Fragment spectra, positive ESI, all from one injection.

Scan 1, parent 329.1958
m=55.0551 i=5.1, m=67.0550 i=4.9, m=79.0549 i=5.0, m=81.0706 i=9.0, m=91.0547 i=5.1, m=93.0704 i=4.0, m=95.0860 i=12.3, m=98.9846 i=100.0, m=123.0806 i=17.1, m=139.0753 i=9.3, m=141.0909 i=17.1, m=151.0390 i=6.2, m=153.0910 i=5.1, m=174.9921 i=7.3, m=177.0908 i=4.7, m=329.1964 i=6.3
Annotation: Best ion formula, uncertain: C17H29O6+. Much of the strong signal is not assigned to this ion. CE 27.5.

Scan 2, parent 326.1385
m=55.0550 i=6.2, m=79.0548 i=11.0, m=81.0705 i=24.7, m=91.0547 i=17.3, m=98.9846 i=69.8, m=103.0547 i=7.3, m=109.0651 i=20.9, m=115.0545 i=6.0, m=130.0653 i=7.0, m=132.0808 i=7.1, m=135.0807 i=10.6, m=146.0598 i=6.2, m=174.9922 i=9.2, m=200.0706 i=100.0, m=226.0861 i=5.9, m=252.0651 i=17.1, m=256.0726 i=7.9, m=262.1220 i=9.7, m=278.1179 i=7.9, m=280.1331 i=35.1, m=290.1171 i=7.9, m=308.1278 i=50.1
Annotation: C19H20NO4+; most likely C19H19NO4 as [M+H]+. No structure assigned. CE 27.5.
Peaks:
  55.0550: C4H7+
  79.0548: C6H7+
  81.0705: C6H9+
  91.0547: C7H7+
  103.0547: C8H7+
  109.0651: C7H9O+
  115.0545: C9H7+
  130.0653: C9H8N+ (C10H12O4 lost)
  132.0808: C9H10N+ (C10H10O4 lost)
  135.0807: C9H11O+ (C10H9NO3 lost)
  146.0598: C9H8NO+ (C10H12O3 lost)
  200.0706: C12H10NO2+ (C7H10O2 lost)
  226.0861: C14H12NO2+ (C5H8O2 lost)
  252.0651: C15H10NO3+ (C4H10O lost)
  262.1220: C18H16NO+ (CH2O2 + H2O lost)
  278.1179: C18H16NO2+ (CH4O2 lost)
  280.1331: C18H18NO2+ (CH2O2 lost)
  290.1171: C19H16NO2+ (2 H2O lost)
  308.1278: C19H18NO3+ (H2O lost)
Structure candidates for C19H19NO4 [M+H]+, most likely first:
  CC=C1COC(O)C2(C)c3c([nH]cc(-c4ccccc4)c3=O)OC12 0.42
  something else 0.58

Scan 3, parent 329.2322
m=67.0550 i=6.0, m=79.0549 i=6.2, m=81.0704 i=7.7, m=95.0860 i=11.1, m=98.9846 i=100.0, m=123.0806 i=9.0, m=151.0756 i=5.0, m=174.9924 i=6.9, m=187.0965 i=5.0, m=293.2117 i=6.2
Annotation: Best ion formula, uncertain: C18H33O5+. Much of the strong signal is not assigned to this ion. CE 27.5.

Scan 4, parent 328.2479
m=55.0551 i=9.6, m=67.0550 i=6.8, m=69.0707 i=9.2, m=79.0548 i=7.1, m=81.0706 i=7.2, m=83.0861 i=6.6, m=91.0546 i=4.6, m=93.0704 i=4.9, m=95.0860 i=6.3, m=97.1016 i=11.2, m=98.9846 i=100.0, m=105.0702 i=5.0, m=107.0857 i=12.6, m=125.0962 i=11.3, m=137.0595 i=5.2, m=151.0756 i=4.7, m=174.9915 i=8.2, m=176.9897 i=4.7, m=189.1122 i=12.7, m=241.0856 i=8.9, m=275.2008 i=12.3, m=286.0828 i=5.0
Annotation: The ion is C18H34NO4+. Much of the strong signal is not assigned to this ion. CE 27.5.

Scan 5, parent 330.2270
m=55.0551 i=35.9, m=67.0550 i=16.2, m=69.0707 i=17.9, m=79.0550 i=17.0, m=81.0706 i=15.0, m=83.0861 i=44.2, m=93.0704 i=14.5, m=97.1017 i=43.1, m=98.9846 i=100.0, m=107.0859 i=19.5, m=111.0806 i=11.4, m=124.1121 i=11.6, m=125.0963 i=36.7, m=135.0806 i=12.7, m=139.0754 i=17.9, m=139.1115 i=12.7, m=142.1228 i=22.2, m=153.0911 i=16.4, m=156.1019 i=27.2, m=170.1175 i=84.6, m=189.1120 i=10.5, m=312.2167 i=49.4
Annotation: The ion is C17H32NO5+. CE 27.5.
Peaks:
  55.0551: C4H7+
  67.0550: C5H7+
  69.0707: C5H9+
  79.0550: C6H7+
  81.0706: C6H9+
  83.0861: C6H11+
  93.0704: C7H9+
  97.1017: C7H13+
  107.0859: C8H11+
  111.0806: C7H11O+
  124.1121: C8H14N+
  125.0963: C8H13O+
  135.0806: C9H11O+ (C8H21NO4 lost)
  139.0754: C8H11O2+ (C9H21NO3 lost)
  139.1115: C9H15O+ (C8H17NO4 lost)
  142.1228: C8H16NO+ (C9H16O4 lost)
  153.0911: C9H13O2+ (C8H19NO3 lost)
  156.1019: C8H14NO2+ (C9H18O3 lost)
  170.1175: C9H16NO2+ (C8H16O3 lost)
  189.1120: C9H17O4+ (C8H15NO lost)
  312.2167: C17H30NO4+ (H2O lost)

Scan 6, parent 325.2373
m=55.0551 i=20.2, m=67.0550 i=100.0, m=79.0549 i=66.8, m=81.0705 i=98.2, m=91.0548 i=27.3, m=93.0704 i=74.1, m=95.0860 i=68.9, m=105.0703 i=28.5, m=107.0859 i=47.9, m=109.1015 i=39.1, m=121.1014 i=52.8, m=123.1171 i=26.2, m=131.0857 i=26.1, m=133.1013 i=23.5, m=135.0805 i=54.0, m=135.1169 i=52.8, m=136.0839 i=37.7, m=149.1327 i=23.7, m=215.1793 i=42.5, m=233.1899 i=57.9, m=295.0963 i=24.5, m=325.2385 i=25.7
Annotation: Likely the lipid MG 16:3 (C19H32O4, [M+H]+). CE 27.5.
Peaks:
  55.0551: C4H7+
  67.0550: C5H7+
  79.0549: C6H7+
  81.0705: C6H9+
  91.0548: C7H7+
  93.0704: C7H9+
  95.0860: C7H11+
  105.0703: C8H9+
  107.0859: C8H11+
  109.1015: C8H13+
  121.1014: C9H13+
  123.1171: C9H15+
  131.0857: C10H11+ (C9H22O4 lost)
  133.1013: C10H13+ (C9H20O4 lost)
  135.0805: C9H11O+ (C10H22O3 lost)
  135.1169: C10H15+ (C9H18O4 lost)
  149.1327: C11H17+ (C8H16O4 lost)
  215.1793: C16H23+ (C3H10O4 lost)
  233.1899: C16H25O+ (C3H8O3 lost)
  325.2385: C19H33O4+ precursor

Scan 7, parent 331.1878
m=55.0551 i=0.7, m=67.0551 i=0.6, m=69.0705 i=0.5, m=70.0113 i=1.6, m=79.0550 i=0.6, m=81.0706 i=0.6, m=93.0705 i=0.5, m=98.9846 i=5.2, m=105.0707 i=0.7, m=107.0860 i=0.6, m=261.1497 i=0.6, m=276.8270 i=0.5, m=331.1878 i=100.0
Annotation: C18H28NaO4+; most likely C18H28O4 as [M+Na]+. No structure assigned. CE 27.5.
Peaks:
  55.0551: C4H7+
  67.0551: C5H7+
  69.0705: C5H9+
  79.0550: C6H7+
  81.0706: C6H9+
  93.0705: C7H9+
  105.0707: C8H9+
  107.0860: C8H11+
  261.1497: C16H21O3+ (C2H7NaO lost)
  331.1878: C18H28NaO4+ precursor

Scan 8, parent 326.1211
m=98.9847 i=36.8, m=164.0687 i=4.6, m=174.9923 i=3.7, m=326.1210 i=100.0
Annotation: Neutral losses: C6H10O5 to 164.0687. Candidate ion formulas, none certain: C13H21NNaO7+ (score 0.69, explains 72%). Top candidate: [M+Na]+ of C13H21NO7. CE 27.5.

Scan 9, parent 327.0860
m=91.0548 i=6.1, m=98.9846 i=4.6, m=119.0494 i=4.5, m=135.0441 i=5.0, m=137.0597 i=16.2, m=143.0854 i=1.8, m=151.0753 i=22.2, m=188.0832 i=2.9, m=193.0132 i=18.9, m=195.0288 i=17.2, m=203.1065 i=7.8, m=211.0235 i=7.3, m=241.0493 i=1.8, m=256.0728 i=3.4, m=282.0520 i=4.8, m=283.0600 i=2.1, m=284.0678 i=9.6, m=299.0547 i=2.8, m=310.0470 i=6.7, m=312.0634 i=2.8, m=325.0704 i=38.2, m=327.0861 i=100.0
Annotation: Best ion formula, uncertain: C18H15O6+. CE 27.5.
Peaks:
  91.0548: C7H7+
  119.0494: C8H7O+
  135.0441: C8H7O2+ (C10H8O4 lost)
  137.0597: C8H9O2+ (C10H6O4 lost)
  143.0854: C11H11+ (C7H4O6 lost)
  193.0132: C9H5O5+ (C9H10O lost)
  195.0288: C9H7O5+ (C9H8O lost)
  211.0235: C9H7O6+ (C9H8 lost)
  241.0493: C14H9O4+ (C4H6O2 lost)
  282.0520: C16H10O5+•
  283.0600: C16H11O5+ (C2H4O lost)
  284.0678: C16H12O5+•
  299.0547: C16H11O6+ (C2H4 lost)
  327.0861: C18H15O6+ precursor

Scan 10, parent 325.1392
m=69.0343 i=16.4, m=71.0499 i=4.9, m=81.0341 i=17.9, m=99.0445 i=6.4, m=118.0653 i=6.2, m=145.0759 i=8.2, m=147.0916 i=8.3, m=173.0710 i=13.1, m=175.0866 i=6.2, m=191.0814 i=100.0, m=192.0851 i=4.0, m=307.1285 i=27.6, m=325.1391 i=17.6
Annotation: [M+H]+ of C15H20N2O6, probably Quinoxalinedione + 2Methyl +, Cc1cc2[nH]c(=O)c(=O)n(CC(O)C(O)C(O)CO)c2cc1C. Class: Diazanaphthalenes. CE 27.5.
Peaks:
  69.0343: C4H5O+
  71.0499: C4H7O+
  81.0341: C5H5O+
  99.0445: C5H7O2+
  118.0653: C8H8N+
  145.0759: C9H9N2+ (C6H12O6 lost)
  147.0916: C9H11N2+ (C6H10O6 lost)
  173.0710: C10H9N2O+ (C5H12O5 lost)
  175.0866: C10H11N2O+ (C5H10O5 lost)
  191.0814: C10H11N2O2+ (*n1c(=O)c(=O)[nH]c2cc(C)c(C)cc21)
  307.1285: C15H19N2O5+ (H2O lost)
  325.1391: C15H21N2O6+ precursor
Structure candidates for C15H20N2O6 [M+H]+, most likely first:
  Quinoxalinedione + 2Methyl +, Cc1cc2[nH]c(=O)c(=O)n(CC(O)C(O)C(O)CO)c2cc1C 0.83
  something else 0.17

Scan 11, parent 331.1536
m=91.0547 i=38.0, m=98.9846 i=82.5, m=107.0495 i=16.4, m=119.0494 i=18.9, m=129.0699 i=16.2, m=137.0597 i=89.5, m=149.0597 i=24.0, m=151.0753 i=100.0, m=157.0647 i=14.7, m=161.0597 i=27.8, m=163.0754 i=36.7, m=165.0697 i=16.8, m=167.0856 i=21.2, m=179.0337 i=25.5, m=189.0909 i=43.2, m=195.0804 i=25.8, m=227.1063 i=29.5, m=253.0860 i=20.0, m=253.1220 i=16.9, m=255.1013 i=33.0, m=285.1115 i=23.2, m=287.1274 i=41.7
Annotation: C19H23O5+; most likely C19H22O5 as [M+H]+. No structure assigned. CE 27.5.
Peaks:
  91.0547: C7H7+
  107.0495: C7H7O+
  119.0494: C8H7O+
  129.0699: C10H9+
  137.0597: C8H9O2+ (C11H14O3 lost)
  149.0597: C9H9O2+ (C10H14O3 lost)
  151.0753: C9H11O2+ (C10H12O3 lost)
  157.0647: C11H9O+ (C8H14O4 lost)
  161.0597: C10H9O2+ (C9H14O3 lost)
  163.0754: C10H11O2+ (C9H12O3 lost)
  165.0697: C13H9+ (C6H14O5 lost)
  167.0856: C13H11+ (C6H12O5 lost)
  179.0337: C9H7O4+ (C10H16O lost)
  189.0909: C12H13O2+ (C7H10O3 lost)
  195.0804: C14H11O+ (C5H12O4 lost)
  227.1063: C15H15O2+ (C4H8O3 lost)
  253.0860: C16H13O3+ (C3H10O2 lost)
  253.1220: C17H17O2+ (C2H6O3 lost)
  255.1013: C16H15O3+ (C3H8O2 lost)
  285.1115: C17H17O4+ (C2H6O lost)
  287.1274: C17H19O4+ (C2H4O lost)

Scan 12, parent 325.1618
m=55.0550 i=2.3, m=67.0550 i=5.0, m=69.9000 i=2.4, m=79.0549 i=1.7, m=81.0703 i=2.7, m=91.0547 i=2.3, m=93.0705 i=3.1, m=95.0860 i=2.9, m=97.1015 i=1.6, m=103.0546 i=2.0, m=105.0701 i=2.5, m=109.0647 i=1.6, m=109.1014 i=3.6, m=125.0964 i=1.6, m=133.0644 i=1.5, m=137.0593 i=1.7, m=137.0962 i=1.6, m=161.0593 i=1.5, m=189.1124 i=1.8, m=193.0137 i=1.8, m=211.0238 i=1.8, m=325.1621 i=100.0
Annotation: Best ion formula, uncertain: C12H25N2O8+. The call may need more than this one scan. CE 27.5.
Peaks:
  55.0550: C4H7+
  67.0550: C5H7+
  79.0549: C6H7+
  81.0703: C6H9+
  91.0547: C7H7+
  93.0705: C7H9+
  95.0860: C7H11+
  97.1015: C7H13+
  103.0546: C8H7+
  105.0701: C8H9+
  109.0647: C7H9O+
  109.1014: C8H13+
  125.0964: C8H13O+
  133.0644: C9H9O+ (C3H16N2O7 lost)
  137.0593: C8H9O2+ (C4H16N2O6 lost)
  137.0962: C9H13O+ (C3H12N2O7 lost)
  161.0593: C10H9O2+ (C2H16N2O6 lost)
  189.1124: C9H17O4+ (C3H8N2O4 lost)
  325.1621: C12H25N2O8+ precursor
Structure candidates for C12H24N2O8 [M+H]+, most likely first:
  5-(beta-galactosyloxy)-lysine, NCC(CCC(N)C(=O)O)OC1OC(CO)C(O)C(O)C1O 0.25
  Galactosylhydroxylysine, NCCCCC(C(=O)O)N(O)C1OC(CO)C(O)C(O)C1O 0.07
  something else 0.68

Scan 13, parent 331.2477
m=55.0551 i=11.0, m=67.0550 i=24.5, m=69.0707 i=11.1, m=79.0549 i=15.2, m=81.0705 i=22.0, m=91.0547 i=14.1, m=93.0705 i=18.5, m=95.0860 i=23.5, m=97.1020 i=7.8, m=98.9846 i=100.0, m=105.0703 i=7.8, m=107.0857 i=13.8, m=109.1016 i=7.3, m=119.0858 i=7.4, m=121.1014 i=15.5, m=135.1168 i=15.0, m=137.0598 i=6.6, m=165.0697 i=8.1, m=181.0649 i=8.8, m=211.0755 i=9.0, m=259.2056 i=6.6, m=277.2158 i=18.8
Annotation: C18H35O5+; most likely C18H34O5 as [M+H]+. No structure assigned. CE 27.5.
Peaks:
  55.0551: C4H7+
  67.0550: C5H7+
  69.0707: C5H9+
  79.0549: C6H7+
  81.0705: C6H9+
  91.0547: C7H7+
  93.0705: C7H9+
  95.0860: C7H11+
  97.1020: C7H13+
  105.0703: C8H9+
  107.0857: C8H11+
  109.1016: C8H13+
  119.0858: C9H11+
  121.1014: C9H13+
  135.1168: C10H15+ (C8H20O5 lost)
  137.0598: C8H9O2+ (C10H26O3 lost)
  259.2056: C18H27O+ (H8O4 lost)
  277.2158: C18H29O2+ (3 H2O lost)

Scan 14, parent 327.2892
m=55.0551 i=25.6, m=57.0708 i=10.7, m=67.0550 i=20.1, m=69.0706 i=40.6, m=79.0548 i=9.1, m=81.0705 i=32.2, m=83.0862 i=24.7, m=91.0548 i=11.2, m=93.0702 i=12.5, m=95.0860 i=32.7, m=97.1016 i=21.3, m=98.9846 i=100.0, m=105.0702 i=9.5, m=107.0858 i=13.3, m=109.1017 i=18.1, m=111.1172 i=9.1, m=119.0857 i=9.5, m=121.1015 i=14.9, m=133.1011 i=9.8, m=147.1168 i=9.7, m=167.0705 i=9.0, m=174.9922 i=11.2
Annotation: C20H39O3+; most likely C20H38O3 as [M+H]+. No structure assigned. CE 27.5.
Peaks:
  55.0551: C4H7+
  57.0708: C4H9+
  67.0550: C5H7+
  69.0706: C5H9+
  79.0548: C6H7+
  81.0705: C6H9+
  83.0862: C6H11+
  91.0548: C7H7+
  93.0702: C7H9+
  95.0860: C7H11+
  97.1016: C7H13+
  105.0702: C8H9+
  107.0858: C8H11+
  109.1017: C8H13+
  111.1172: C8H15+
  119.0857: C9H11+
  121.1015: C9H13+
  133.1011: C10H13+ (C10H26O3 lost)
  147.1168: C11H15+ (C9H24O3 lost)

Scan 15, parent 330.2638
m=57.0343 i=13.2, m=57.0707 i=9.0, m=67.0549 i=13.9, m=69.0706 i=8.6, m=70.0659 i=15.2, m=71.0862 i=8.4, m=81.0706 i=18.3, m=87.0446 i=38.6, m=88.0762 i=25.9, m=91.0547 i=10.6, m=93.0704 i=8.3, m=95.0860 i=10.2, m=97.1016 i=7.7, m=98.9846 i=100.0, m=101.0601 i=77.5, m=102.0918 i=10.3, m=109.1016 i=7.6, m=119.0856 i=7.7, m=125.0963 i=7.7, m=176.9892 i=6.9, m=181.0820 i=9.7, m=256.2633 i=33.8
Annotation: The ion is C18H36NO4+. CE 27.5.
Peaks:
  57.0343: C3H5O+
  57.0707: C4H9+
  67.0549: C5H7+
  69.0706: C5H9+
  71.0862: C5H11+
  81.0706: C6H9+
  87.0446: C4H7O2+
  91.0547: C7H7+
  93.0704: C7H9+
  95.0860: C7H11+
  97.1016: C7H13+
  101.0601: C5H9O2+
  109.1016: C8H13+
  119.0856: C9H11+
  125.0963: C8H13O+
  256.2633: C16H34NO+ (C2H2O3 lost)

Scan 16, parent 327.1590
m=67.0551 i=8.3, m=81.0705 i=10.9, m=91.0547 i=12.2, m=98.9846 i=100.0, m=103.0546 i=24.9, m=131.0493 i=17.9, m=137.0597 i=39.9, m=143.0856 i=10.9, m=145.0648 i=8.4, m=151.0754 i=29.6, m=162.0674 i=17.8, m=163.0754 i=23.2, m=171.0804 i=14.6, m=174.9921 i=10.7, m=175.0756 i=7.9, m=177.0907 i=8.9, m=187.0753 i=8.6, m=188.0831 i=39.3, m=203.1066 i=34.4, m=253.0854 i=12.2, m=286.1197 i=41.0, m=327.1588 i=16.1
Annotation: The ion is C20H23O4+. CE 27.5.
Peaks:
  67.0551: C5H7+
  81.0705: C6H9+
  91.0547: C7H7+
  103.0546: C8H7+
  131.0493: C9H7O+ (C11H16O3 lost)
  137.0597: C8H9O2+ (C12H14O2 lost)
  143.0856: C11H11+ (C9H12O4 lost)
  145.0648: C10H9O+ (C10H14O3 lost)
  151.0754: C9H11O2+ (C11H12O2 lost)
  162.0674: C10H10O2+•
  163.0754: C10H11O2+ (C10H12O2 lost)
  171.0804: C12H11O+ (C8H12O3 lost)
  175.0756: C11H11O2+ (C9H12O2 lost)
  177.0907: C11H13O2+ (C9H10O2 lost)
  187.0753: C12H11O2+ (C8H12O2 lost)
  188.0831: C12H12O2+•
  203.1066: C13H15O2+ (C7H8O2 lost)
  253.0854: C16H13O3+ (C4H10O lost)
  286.1197: C17H18O4+•
  327.1588: C20H23O4+ precursor

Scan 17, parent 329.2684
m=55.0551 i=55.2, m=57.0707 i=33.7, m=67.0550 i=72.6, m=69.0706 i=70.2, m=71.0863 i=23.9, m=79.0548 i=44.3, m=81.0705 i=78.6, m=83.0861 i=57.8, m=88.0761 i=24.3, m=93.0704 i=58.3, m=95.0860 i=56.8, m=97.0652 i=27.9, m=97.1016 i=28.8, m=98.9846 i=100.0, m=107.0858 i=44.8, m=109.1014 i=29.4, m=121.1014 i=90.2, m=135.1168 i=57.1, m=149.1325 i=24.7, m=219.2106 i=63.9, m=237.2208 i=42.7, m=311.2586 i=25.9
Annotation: Neutral losses: H2O to 311.2586. Low-mass fragments fit 121.1014 C9H13+, 109.1014 C8H13+, 107.0858 C8H11+, 97.1016 C7H13+, 97.0652 C6H9O+, 95.0860 C7H11+, 93.0704 C7H9+, 88.0761 C4H10NO+, 83.0861 C6H11+, 81.0705 C6H9+, 79.0548 C6H7+. CE 27.5.

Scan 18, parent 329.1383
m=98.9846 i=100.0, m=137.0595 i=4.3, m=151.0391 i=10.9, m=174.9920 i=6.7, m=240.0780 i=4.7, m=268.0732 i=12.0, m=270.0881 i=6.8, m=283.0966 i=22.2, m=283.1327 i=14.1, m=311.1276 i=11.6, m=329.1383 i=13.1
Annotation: The ion is C19H21O5+. Much of the strong signal is not assigned to this ion. CE 27.5.

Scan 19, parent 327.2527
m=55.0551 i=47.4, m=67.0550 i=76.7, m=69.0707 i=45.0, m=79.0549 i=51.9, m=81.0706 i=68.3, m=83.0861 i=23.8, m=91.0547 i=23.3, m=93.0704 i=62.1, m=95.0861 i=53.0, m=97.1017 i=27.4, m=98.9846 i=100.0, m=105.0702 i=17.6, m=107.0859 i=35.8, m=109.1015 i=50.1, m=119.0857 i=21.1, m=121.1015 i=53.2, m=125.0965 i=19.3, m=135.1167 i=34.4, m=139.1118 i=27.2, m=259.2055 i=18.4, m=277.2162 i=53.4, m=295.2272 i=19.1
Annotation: The ion is C19H35O4+. CE 27.5.
Peaks:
  55.0551: C4H7+
  67.0550: C5H7+
  69.0707: C5H9+
  79.0549: C6H7+
  81.0706: C6H9+
  83.0861: C6H11+
  91.0547: C7H7+
  93.0704: C7H9+
  95.0861: C7H11+
  97.1017: C7H13+
  105.0702: C8H9+
  107.0859: C8H11+
  109.1015: C8H13+
  119.0857: C9H11+
  121.1015: C9H13+
  125.0965: C8H13O+
  135.1167: C10H15+ (C9H20O4 lost)
  139.1118: C9H15O+ (C10H20O3 lost)
  259.2055: C18H27O+ (CH8O3 lost)
  277.2162: C18H29O2+ (CH6O2 lost)
  295.2272: C18H31O3+ (CH4O lost)

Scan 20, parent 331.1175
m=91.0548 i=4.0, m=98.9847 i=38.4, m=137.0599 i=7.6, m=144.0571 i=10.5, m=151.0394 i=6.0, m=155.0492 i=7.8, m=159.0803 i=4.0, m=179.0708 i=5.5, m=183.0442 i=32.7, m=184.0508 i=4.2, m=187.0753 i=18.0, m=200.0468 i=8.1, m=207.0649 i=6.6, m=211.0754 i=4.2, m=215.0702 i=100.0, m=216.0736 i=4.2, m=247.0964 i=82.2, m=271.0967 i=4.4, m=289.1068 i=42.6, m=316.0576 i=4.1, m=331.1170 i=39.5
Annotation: [M+H]+ of C18H18O6; best candidate, uncertain: Diapocynin, COc1cc(C(C)=O)cc(-c2cc(C(C)=O)cc(OC)c2O)c1O. Class: Organooxygen compounds. CE 27.5.
Peaks:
  91.0548: C7H7+
  137.0599: C8H9O2+ (C10H10O4 lost)
  144.0571: C10H8O+•
  151.0394: C8H7O3+ (C10H12O3 lost)
  155.0492: C11H7O+ (C7H12O5 lost)
  159.0803: C11H11O+ (C7H8O5 lost)
  179.0708: C10H11O3+ (C8H8O3 lost)
  183.0442: C12H7O2+ (C6H12O4 lost)
  187.0753: C12H11O2+ (C6H8O4 lost)
  207.0649: C11H11O4+ (C7H8O2 lost)
  211.0754: C14H11O2+ (C4H8O4 lost)
  215.0702: C13H11O3+ (C5H8O3 lost)
  247.0964: C14H15O4+ (C4H4O2 lost)
  271.0967: C16H15O4+ (C2H4O2 lost)
  289.1068: C16H17O5+ (C2H2O lost)
  331.1170: C18H19O6+ precursor
Structure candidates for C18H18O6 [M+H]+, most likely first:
  Diapocynin, COc1cc(C(C)=O)cc(-c2cc(C(C)=O)cc(OC)c2O)c1O 0.52
  [4-(4-acetyloxy-3-methoxyphenyl)-2-methoxyphenyl] acetate, COc1cc(-c2ccc(OC(C)=O)c(OC)c2)ccc1OC(C)=O 0.17
  something else 0.31

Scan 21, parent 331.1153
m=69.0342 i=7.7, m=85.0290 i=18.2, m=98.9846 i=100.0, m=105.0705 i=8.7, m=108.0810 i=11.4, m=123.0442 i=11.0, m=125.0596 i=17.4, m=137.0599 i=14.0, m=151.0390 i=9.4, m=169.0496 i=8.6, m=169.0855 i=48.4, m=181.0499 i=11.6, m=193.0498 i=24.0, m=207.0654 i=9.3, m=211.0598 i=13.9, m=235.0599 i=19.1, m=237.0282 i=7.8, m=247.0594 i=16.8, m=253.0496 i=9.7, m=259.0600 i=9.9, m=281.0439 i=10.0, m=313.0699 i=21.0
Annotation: Low-mass fragments fit 125.0596 C7H9O2+, 123.0442 C7H7O2+, 108.0810 C7H10N+, 105.0705 C8H9+, 85.0290 C4H5O2+. Candidate ion formulas, none certain: C16H20NaO6+ (score 0.23, explains 78%). CE 27.5.

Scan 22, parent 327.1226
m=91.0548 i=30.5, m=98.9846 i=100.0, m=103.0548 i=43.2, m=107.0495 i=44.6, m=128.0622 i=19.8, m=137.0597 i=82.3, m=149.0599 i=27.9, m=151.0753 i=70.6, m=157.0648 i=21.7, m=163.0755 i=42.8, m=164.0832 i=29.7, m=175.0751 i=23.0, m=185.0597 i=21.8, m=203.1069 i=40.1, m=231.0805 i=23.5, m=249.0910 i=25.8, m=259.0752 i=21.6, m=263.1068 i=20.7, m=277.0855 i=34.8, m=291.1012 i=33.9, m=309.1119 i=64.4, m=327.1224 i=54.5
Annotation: C19H19O5+; most likely C19H18O5 as [M+H]+. No structure assigned. CE 27.5.
Peaks:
  91.0548: C7H7+
  103.0548: C8H7+
  107.0495: C7H7O+
  128.0622: C10H8+•
  137.0597: C8H9O2+ (C11H10O3 lost)
  149.0599: C9H9O2+ (C10H10O3 lost)
  151.0753: C9H11O2+ (C10H8O3 lost)
  157.0648: C11H9O+ (C8H10O4 lost)
  163.0755: C10H11O2+ (C9H8O3 lost)
  164.0832: C10H12O2+•
  175.0751: C11H11O2+ (C8H8O3 lost)
  185.0597: C12H9O2+ (C7H10O3 lost)
  203.1069: C13H15O2+ (C6H4O3 lost)
  231.0805: C17H11O+ (C2H8O4 lost)
  249.0910: C17H13O2+ (C2H6O3 lost)
  259.0752: C18H11O2+ (CH8O3 lost)
  263.1068: C18H15O2+ (CH2O2 + H2O lost)
  277.0855: C18H13O3+ (CH6O2 lost)
  291.1012: C19H15O3+ (2 H2O lost)
  309.1119: C19H17O4+ (H2O lost)
  327.1224: C19H19O5+ precursor
Structure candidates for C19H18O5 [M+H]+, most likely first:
  COc1cc(C2Oc3c(O)cc(C=CC=O)cc3C2C)ccc1O (in silico) 0.19
  something else 0.81

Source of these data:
Organism listed for the study: Callistemon rigidus
MS platform: Q Exactive
Dataset: Reference metabolome of Callistemon rigidus, several tissues, redundant spectra removed
